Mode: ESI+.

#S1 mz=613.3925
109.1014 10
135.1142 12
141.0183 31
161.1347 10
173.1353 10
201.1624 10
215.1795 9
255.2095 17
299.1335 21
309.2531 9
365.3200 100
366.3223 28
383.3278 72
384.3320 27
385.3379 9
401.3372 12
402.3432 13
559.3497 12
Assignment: Ion C33H57O10+, likely [M+H]+ of C33H56O10; structure open. Retention 453 s.

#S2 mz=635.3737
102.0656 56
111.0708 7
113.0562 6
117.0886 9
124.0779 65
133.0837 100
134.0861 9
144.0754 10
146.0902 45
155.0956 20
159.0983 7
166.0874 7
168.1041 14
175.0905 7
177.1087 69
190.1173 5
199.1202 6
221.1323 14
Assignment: Tentative composition C33H56NaO10+. This ion alone may not settle the call. Some main peaks are unassigned, so the spectrum may be mixed. Retention 423 s.

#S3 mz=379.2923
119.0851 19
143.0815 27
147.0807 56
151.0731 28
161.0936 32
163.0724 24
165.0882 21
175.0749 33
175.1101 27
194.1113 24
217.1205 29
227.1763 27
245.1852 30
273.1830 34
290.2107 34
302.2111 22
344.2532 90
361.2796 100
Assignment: Tentative composition C22H39N2O3+. A better scan would help confirm this. Retention 388 s.

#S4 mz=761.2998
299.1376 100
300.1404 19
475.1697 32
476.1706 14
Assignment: [M+H]+ of C39H44N4O12; a weak lead is Bilirubin glucuronide, C=CC1=C(C)C(=Cc2[nH]c(Cc3[nH]c(C=C4NC(=O)C(C)=C4C=C)c(C)c3CCC(=O)O)c(CCC(=O)OC3OC(C(=O)O)C(O)C(O)C3O)c2C)NC1=O or something close to it. Class: Tetrapyrroles and derivatives. (p = 0.52). Retention 449 s.
Peak formulas, by exact mass: 299.1376 C17H19N2O3+ | 475.1697 C23H27N2O9+
Ranked candidates for C39H44N4O12 [M+H]+: Bilirubin glucuronide, C=CC1=C(C)C(=Cc2[nH]c(Cc3[nH]c(C=C4NC(=O)C(C)=C4C=C)c(C)c3CCC(=O)O)c(CCC(=O)OC3OC(C(=O)O)C(O)C(O)C3O)c2C)NC1=O, p=0.23 | mono(glucosyluronic acid)bilirubin, C=CC1=C(C)C(=Cc2[nH]c(Cc3[nH]c(C=C4NC(=O)C(C)=C4C=C)c(C)c3CCC(=O)OC3OC(C(=O)O)C(O)C(O)C3O)c(CCC(=O)O)c2C)NC1=O, p=0.21 | C=CC1=C(C)C(=Cc2[nH]c(Cc3[nH]c(C=C4NC(=O)C(C)=C4C=C)c(C)c3CCC(=O)O)c(CCC(=O)OC3C(O)C(O)OC(C(=O)O)C3O)c2C)NC1=O, p=0.03 | C=CC1=C(C)C(=Cc2[nH]c(Cc3[nH]c(C=C4NC(=O)C(C)=C4C=C)c(C)c3CCC(=O)O)c(CCC(=O)OC3C(O)OC(C(=O)O)C(O)C3O)c2C)NC1=O, p=0.03 | something else, p=0.50

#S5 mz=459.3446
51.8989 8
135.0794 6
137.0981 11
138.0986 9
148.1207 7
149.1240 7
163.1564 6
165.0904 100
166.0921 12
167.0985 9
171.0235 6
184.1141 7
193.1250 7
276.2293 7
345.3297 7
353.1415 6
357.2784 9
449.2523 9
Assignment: Tentative composition C29H47O4+. Class: Prenol lipids. (p = 0.57). Retention 494 s.
Peak formulas, by exact mass: 135.0794 C9H11O+ | 165.0904 C10H13O2+ | 357.2784 C24H37O2+

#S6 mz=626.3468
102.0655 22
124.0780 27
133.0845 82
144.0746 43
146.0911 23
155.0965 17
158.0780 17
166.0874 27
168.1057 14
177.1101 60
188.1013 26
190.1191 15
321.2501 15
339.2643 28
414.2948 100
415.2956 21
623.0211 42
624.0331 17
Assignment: Fragments with one fitting formula: 146.0911 C5H12N3O2+, 102.0655 C3H8N3O+. No confident formula. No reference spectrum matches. Retention 392 s.

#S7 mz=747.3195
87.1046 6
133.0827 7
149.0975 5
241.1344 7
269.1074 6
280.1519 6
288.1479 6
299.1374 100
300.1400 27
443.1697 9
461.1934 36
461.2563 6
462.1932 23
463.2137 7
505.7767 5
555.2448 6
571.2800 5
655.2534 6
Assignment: [M+H]+ of C39H46N4O11; a weak lead is C=CC1=C(C)C(=Cc2[nH]c(Cc3[nH]c(C=C4NC(=O)C(C)=C4C=C)c(C)c3CCC(=O)OCC3OC(O)C(O)C(O)C3O)c(CCC(=O)O)c2C)NC1=O or something close to it. A better scan would help confirm this. (p = 0.51). Retention 458 s.
Peak formulas, by exact mass: 288.1479 C19H18N3+ | 299.1374 C17H19N2O3+ | 462.1932 C20H32NO11+ | 571.2800 C34H39N2O6+
Ranked candidates for C39H46N4O11 [M+H]+: C=CC1=C(C)C(=Cc2[nH]c(Cc3[nH]c(C=C4NC(=O)C(C)=C4C=C)c(C)c3CCC(=O)OCC3OC(O)C(O)C(O)C3O)c(CCC(=O)O)c2C)NC1=O, p=0.06 | C=CC1=C(C)C(=Cc2[nH]c(Cc3[nH]c(C=C4NC(=O)C(C)=C4C=C)c(C)c3CCC(=O)O)c(CCC(=O)OC3OC(CO)C(O)C(O)C3O)c2C)NC1=O, p=0.06 | something else, p=0.88

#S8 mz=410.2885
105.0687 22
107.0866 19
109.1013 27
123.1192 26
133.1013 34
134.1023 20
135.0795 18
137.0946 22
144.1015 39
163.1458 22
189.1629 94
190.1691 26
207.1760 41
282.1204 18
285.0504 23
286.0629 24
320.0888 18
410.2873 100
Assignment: Tentative composition C23H40NO5+. Retention 446 s.

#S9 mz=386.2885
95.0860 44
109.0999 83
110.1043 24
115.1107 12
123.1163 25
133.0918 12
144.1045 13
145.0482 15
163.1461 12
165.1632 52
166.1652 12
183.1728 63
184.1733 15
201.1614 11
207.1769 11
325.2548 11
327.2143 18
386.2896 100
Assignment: Tentative composition C21H40NO5+. (p = 0.77). Retention 438 s.
Peak formulas, by exact mass: 95.0860 C7H11+ | 109.0999 C8H13+ | 115.1107 C7H15O+ | 123.1163 C9H15+ | 145.0482 C6H9O4+ | 165.1632 C12H21+ | 183.1728 C12H23O+ | 327.2143 C18H31O5+ | 386.2896 C21H40NO5+ precursor
Ranked candidates for C21H36O5 [M+NH4]+: COC(=O)C(C)C1CCC(C)(CCC2=C(C)C(OC)CCC2(C)C)OO1, p=0.07 | Carboprost, CCCCCC(C)(O)C=CC1C(O)CC(O)C1CC=CCCCC(=O)O, p=0.06 | something else, p=0.87

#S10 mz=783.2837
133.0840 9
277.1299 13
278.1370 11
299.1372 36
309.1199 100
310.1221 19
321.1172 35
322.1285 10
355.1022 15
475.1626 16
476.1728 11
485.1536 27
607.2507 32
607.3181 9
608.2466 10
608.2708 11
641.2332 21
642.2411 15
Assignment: Tentative composition C39H44N4NaO12+. A better scan would help confirm this. (p = 0.72). Retention 467 s.
Peak formulas, by exact mass: 607.2507 C33H36N4NaO6+ | 607.3181 C38H43N2O5+

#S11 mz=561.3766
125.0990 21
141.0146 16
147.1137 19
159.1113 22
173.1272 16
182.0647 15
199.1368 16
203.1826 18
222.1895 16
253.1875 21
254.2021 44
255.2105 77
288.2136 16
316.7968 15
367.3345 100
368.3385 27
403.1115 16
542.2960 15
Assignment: Composition C33H53O7+; not identified further. Some main peaks are unassigned, so the spectrum may be mixed. Retention 502 s.

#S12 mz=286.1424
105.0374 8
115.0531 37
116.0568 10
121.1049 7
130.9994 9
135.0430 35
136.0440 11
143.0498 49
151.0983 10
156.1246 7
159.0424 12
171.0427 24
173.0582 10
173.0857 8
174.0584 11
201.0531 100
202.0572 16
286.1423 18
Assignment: Composition C17H20NO3+; not identified further. Class: Benzodioxoles. A better scan would help confirm this. (p = 0.97). Retention 454 s.
Peak formulas, by exact mass: 115.0531 C9H7+ | 135.0430 C8H7O2+ | 171.0427 C11H7O2+ | 173.0582 C11H9O2+ | 201.0531 C12H9O3+ | 286.1423 C17H20NO3+ precursor

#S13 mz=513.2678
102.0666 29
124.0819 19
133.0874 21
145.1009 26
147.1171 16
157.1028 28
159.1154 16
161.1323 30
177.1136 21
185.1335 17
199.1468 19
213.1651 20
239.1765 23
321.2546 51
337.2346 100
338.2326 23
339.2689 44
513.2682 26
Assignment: Tentative composition C26H41O10+. Retention 406 s.

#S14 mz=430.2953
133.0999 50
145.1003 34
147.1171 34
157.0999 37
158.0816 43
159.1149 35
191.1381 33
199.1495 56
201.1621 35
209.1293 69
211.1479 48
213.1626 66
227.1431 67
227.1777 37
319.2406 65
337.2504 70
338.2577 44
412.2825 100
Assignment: Likely glycocholic acid, CC(CCC(=O)NCC(=O)O)C1CCC2C3C(O)CC4CC(O)CCC4(C)C3CC(O)C12C (C26H43NO6, [M+H-2H2O]+). Class: Steroids and steroid derivatives. (p = 0.80). Retention 383 s.
Peak formulas, by exact mass: 133.0999 C10H13+ | 145.1003 C11H13+ | 147.1171 C11H15+ | 157.0999 C12H13+ | 158.0816 C7H12NO3+ (*C(C)CCC(=O)NCC(=O)O) | 201.1621 C15H21+ | 211.1479 C16H19+ | 213.1626 C16H21+ | 227.1431 C16H19O+ | 227.1777 C17H23+ | 319.2406 C24H31+ | 337.2504 C24H33O+ | 338.2577 C24H34O+• | 412.2825 C26H38NO3+
Ranked candidates for C26H43NO6 [M+H-2H2O]+: glycocholic acid, CC(CCC(=O)NCC(=O)O)C1CCC2C3C(O)CC4CC(O)CCC4(C)C3CC(O)C12C, p=0.80 | something else, p=0.20

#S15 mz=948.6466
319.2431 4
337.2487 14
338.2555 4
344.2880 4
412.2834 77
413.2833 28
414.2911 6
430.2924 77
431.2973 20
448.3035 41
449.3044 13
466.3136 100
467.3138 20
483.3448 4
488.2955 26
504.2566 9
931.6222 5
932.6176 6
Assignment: Likely glycocholic acid, CC(CCC(=O)NCC(=O)O)C1CCC2C3C(O)CC4CC(O)CCC4(C)C3CC(O)C12C (C26H43NO6, [2M+NH4]+). Class: Steroids and steroid derivatives. This ion alone may not settle the call. (p = 0.73). Retention 387 s.
Peak formulas, by exact mass: 337.2487 C19H33N2O3+ | 412.2834 C26H38NO3+ | 414.2911 C28H36N3+ | 448.3035 C26H42NO5+ | 467.3138 C30H43O4+ | 483.3448 C31H47O4+ | 931.6222 C52H87N2O12+ | 932.6176 C51H86N3O12+

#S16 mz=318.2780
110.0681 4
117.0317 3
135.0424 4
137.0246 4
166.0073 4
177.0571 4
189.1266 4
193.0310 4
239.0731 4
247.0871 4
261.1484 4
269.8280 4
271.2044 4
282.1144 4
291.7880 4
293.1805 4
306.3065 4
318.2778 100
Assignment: Tentative composition C21H36NO+. Retention 441 s.

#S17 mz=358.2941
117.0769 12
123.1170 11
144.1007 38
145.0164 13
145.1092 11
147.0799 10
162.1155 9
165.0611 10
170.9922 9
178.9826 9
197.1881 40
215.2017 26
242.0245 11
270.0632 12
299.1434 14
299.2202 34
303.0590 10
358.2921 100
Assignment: Tentative composition C20H40NO4+. Retention 478 s.

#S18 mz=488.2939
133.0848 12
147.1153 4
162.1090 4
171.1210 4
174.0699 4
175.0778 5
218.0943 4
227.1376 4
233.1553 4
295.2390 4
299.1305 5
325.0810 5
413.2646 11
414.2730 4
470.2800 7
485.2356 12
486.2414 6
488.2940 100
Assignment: Tentative composition C26H43NNaO6+. A better scan would help confirm this. Retention 389 s.

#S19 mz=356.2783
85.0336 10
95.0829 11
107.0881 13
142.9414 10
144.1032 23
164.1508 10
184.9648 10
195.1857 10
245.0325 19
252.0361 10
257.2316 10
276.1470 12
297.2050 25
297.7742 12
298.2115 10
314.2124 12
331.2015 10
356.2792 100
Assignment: Tentative composition C20H38NO4+. Retention 455 s.

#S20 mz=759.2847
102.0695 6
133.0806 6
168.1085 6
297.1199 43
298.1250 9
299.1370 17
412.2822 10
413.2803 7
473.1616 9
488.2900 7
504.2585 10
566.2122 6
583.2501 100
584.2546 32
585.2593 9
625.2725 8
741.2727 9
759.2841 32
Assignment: Ion C39H43N4O12+, likely [M+H]+ of C39H42N4O12; structure open. Class: Tetrapyrroles and derivatives. (p = 0.88). Retention 387 s.
Peak formulas, by exact mass: 299.1370 C17H19N2O3+ | 741.2727 C39H41N4O11+ | 759.2841 C39H43N4O12+ precursor

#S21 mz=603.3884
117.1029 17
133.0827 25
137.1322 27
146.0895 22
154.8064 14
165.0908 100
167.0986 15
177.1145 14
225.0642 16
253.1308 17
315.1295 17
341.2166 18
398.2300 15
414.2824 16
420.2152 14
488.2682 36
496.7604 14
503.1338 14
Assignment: Fragments with one fitting formula: 137.1322 C10H17+. No confident formula. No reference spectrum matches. Retention 445 s.

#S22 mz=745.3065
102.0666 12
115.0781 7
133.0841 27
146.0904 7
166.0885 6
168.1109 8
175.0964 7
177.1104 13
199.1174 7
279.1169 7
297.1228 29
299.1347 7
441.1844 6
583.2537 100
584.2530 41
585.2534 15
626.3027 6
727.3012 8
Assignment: Tentative composition C39H45N4O11+. (p = 0.64). Retention 381 s.
Peak formulas, by exact mass: 102.0666 C3H8N3O+ | 199.1174 C8H15N4O2+ | 297.1228 C17H17N2O3+ | 299.1347 C12H19N4O5+ | 583.2537 C33H35N4O6+ | 584.2530 C37H34N3O4+

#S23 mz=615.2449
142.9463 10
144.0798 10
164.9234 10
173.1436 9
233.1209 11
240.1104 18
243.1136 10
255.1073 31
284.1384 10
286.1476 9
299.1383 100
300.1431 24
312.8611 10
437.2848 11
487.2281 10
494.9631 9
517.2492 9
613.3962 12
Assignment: Fragments with one fitting formula: 144.0798 C10H10N+. No confident formula. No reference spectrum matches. Retention 472 s.

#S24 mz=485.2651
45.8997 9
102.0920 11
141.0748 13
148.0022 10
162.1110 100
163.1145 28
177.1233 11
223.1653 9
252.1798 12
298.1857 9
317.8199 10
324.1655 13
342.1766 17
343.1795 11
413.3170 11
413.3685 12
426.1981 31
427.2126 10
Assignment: Fragments with one fitting formula: 102.0920 C5H12NO+. No confident formula. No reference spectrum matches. Retention 453 s.

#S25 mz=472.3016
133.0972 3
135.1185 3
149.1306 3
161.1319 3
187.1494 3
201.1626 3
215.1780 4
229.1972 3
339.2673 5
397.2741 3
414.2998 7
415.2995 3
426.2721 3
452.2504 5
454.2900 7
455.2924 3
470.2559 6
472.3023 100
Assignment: [M+Na]+ of C26H43NO5; probably Glycoursodeoxycholic acid, CC(CCC(=O)NCC(=O)O)C1CCC2C3C(O)CC4CC(O)CCC4(C)C3CCC12C or a near isomer. Class: Steroids and steroid derivatives. (p = 0.83). Retention 436 s.
Peak formulas, by exact mass: 161.1319 C12H17+ | 201.1626 C15H21+ | 215.1780 C16H23+ | 339.2673 C24H35O+ | 397.2741 C26H37O3+ | 414.2998 C26H40NO3+ | 426.2721 C25H39NaO4+• | 454.2900 C26H41NNaO4+ | 472.3023 C26H43NNaO5+ precursor
Ranked candidates for C26H43NO5 [M+Na]+: Glycohyodeoxycholic acid, CC(CCC(=O)NCC(=O)O)C1CCC2C3CC(O)C4CC(O)CCC4(C)C3CCC12C, p=0.09 | Glycoursodeoxycholic acid, CC(CCC(=O)NCC(=O)O)C1CCC2C3C(O)CC4CC(O)CCC4(C)C3CCC12C, p=0.04 | something else, p=0.87

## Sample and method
Listed for the study as a whole: Homo sapiens, Rattus norvegicus
Instrument: maXis
Preparation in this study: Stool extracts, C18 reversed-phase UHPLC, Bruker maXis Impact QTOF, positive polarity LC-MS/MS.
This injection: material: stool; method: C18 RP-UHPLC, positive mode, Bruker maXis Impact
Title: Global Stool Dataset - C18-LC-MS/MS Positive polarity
Tags: Stool
